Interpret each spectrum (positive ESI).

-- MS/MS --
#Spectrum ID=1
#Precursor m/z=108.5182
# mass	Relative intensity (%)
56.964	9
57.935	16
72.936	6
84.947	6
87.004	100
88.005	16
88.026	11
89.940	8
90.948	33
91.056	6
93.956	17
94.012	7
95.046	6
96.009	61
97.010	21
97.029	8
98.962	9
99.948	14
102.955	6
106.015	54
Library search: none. Formula: undetermined. It comes off at 9.5 min.

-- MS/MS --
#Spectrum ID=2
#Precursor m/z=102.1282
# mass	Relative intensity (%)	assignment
46.064	2	C2H8N+ (C4H8 lost)
56.964	4
57.034	4
57.068	4
57.935	6
58.065	23	C3H8N+ (C3H8 lost)
59.061	8
60.037	2
72.081	6	C4H10N+ (C2H6 lost)
74.097	24	C4H12N+ (C2H4 lost)
80.035	3
85.029	2
88.023	2
90.021	2
97.031	2
100.075	3
102.128	100	C6H16N+ (precursor)
[M+H]+ of C6H15N; best candidate, uncertain: Triethylamine, CCN(CC)CC. A better scan would help confirm this. (p = 0.61). It comes off at 9.7 min.
Possible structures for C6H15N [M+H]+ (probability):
- Triethylamine, CCN(CC)CC: 61%
- other: 39%

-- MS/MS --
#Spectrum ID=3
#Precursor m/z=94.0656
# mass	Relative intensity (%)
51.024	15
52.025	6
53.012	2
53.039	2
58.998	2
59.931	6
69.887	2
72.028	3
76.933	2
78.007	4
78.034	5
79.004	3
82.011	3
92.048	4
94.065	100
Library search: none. Formula: undetermined. Fragments with one fitting formula: 78.034 C5H4N+, 53.039 C4H5+, 51.024 C4H3+. It comes off at 9.6 min.

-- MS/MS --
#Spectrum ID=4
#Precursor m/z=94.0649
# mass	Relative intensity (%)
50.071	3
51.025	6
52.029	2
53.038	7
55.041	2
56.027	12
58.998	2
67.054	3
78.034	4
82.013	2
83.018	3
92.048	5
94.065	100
Ion formula C6H8N+; adduct and structure open. It comes off at 9.7 min.

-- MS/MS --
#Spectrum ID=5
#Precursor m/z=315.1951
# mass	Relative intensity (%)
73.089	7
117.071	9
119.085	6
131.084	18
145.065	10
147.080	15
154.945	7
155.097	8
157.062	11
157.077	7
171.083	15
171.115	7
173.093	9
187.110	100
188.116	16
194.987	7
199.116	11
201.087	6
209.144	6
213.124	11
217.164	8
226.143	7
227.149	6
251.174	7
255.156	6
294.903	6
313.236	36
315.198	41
Ion formula C20H27O3+; adduct and structure open. Much of the strong signal is not assigned to this ion. It comes off at 9.5 min.

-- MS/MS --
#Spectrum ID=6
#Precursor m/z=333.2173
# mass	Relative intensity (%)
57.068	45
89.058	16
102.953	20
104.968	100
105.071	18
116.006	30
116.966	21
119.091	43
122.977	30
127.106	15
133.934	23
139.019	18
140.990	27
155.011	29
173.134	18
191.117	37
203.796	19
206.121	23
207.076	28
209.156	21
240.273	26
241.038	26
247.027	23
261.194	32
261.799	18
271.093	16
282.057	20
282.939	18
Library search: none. Formula: undetermined. Fragments with one fitting formula: 105.071 C8H9+. It comes off at 9.5 min.

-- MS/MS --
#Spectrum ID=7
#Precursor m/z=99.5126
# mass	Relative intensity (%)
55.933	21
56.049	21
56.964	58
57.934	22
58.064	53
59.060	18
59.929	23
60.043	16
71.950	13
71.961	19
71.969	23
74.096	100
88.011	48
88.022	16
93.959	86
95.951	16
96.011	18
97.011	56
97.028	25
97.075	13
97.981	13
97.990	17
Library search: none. Formula: undetermined. It comes off at 9.6 min.

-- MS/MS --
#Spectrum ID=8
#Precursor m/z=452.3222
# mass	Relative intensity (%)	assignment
45.034	6	C2H5O+
89.059	67	C4H9O2+
95.085	5	C7H11+
101.095	10	C6H13O+
102.102	6
107.070	25	C4H11O3+
111.043	21	C6H7O2+
129.056	6
145.123	70	C8H17O2+
146.127	8
155.026	8
155.070	100	C8H11O3+
157.086	33	C8H13O3+
163.133	77	C8H19O3+
173.080	14	C8H13O4+
173.087	7
217.108	29	C10H17O5+
218.114	9
255.156	12
255.165	17
256.158	6
256.175	9
273.171	31
273.182	21
317.196	46
318.207	9
435.296	6	C22H43O8+ (NH3 lost)
435.308	13
[M+NH4]+ of C22H42O8; probably Bis[2-(2-butoxyethoxy)ethyl] hexandioate, CCCCOCCOCCOC(=O)CCCCC(=O)OCCOCCOCCCC or a near isomer. (p = 0.88). It comes off at 9.7 min.
Possible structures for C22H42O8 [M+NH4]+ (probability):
- Bis[2-(2-butoxyethoxy)ethyl] hexandioate, CCCCOCCOCCOC(=O)CCCCC(=O)OCCOCCOCCCC: 23%
- bis[2-(2-butoxyethoxy)ethyl] 2-propylpropanedioate, CCCCOCCOCCOC(=O)C(CCC)C(=O)OCCOCCOCCCC: 4%
- bis[2-(2-butoxyethoxy)ethyl] 3-methylpentanedioate, CCCCOCCOCCOC(=O)CC(C)CC(=O)OCCOCCOCCCC: 4%
- other: 69%

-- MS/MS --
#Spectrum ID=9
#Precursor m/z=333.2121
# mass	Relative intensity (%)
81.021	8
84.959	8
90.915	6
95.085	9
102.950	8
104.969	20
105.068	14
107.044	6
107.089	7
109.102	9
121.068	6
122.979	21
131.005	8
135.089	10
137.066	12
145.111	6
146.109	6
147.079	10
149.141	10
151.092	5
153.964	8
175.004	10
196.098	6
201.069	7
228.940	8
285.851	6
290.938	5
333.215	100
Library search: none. Formula: undetermined. Fragments with one fitting formula: 109.102 C8H13+, 95.085 C7H11+. It comes off at 9.5 min.

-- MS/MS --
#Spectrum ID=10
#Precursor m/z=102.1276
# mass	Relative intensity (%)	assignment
44.901	5
46.066	8	C2H8N+ (C4H8 lost)
46.068	9
56.965	5
57.935	5
58.065	56	C3H8N+ (C3H8 lost)
59.060	4
60.045	5
72.083	6
74.097	10	C4H12N+ (C2H4 lost)
74.976	2
75.099	2
75.975	3
79.018	5
85.028	3
88.022	7
89.002	4
95.018	3
98.008	3
98.951	3
102.128	100	C6H16N+ (precursor)
[M+H]+ of C6H15N; best candidate, uncertain: Triethylamine, CCN(CC)CC. (p = 0.63). It comes off at 9.6 min.
Possible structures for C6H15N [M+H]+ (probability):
- Triethylamine, CCN(CC)CC: 63%
- other: 37%

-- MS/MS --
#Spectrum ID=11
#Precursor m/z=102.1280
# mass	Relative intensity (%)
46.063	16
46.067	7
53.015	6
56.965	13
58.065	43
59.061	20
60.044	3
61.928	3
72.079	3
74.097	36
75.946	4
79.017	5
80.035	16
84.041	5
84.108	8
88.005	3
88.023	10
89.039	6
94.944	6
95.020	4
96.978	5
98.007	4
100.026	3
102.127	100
Ion formula C6H16N+; adduct and structure open. A better scan would help confirm this. It comes off at 9.7 min.

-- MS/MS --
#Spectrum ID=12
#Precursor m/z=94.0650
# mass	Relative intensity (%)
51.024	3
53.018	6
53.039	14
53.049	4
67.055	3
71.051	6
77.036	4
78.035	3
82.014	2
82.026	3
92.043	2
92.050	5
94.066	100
Ion formula C6H8N+; adduct and structure open. It comes off at 9.6 min.

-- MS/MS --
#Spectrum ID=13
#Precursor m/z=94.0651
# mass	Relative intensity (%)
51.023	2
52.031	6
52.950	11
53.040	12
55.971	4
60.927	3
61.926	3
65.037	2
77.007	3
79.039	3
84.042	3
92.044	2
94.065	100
Ion formula probably C6H8N+. It comes off at 9.7 min.

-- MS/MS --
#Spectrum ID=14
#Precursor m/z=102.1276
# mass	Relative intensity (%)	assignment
46.064	3	C2H8N+ (C4H8 lost)
58.065	16	C3H8N+ (C3H8 lost)
59.061	9
59.932	2
72.081	5	C4H10N+ (C2H6 lost)
74.096	23	C4H12N+ (C2H4 lost)
79.017	3
85.902	2
88.023	5
88.033	2
94.942	2
95.017	6
97.016	2
102.128	100	C6H16N+ (precursor)
[M+H]+ of C6H15N; best candidate, uncertain: Triethylamine, CCN(CC)CC. A better scan would help confirm this. (p = 0.63). It comes off at 9.5 min.
Possible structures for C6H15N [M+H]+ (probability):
- Triethylamine, CCN(CC)CC: 63%
- other: 37%

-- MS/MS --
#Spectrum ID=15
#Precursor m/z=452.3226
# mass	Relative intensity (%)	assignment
45.033	10	C2H5O+
89.060	69	C4H9O2+
101.096	26	C6H13O+
107.072	19
111.044	16	C6H7O2+
129.053	9
145.122	70	C8H17O2+
155.069	92	C8H11O3+
156.073	6
157.085	30
161.136	8
163.133	100	C8H19O3+
164.136	9
173.078	11
197.062	10
202.078	7
217.109	30	C13H15NO2+•
255.155	25
261.132	8
263.165	8
273.169	25
273.179	29
291.178	8
317.194	60
318.195	10
321.242	7	C20H33O3+
363.162	7
435.290	8
Ion formula C22H46NO8+; adduct and structure open. A better scan would help confirm this. (p = 0.96). It comes off at 9.6 min.

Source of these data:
Species: Dictyotales
MS platform: UHPLC-ESI-MS qTof
Study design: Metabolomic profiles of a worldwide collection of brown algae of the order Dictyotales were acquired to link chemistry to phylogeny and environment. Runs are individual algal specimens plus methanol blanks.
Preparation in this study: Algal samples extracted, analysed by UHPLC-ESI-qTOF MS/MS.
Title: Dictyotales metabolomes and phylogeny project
Keywords: Dictyotales, Biogeography, Chemotaxonomy, Phylogeny
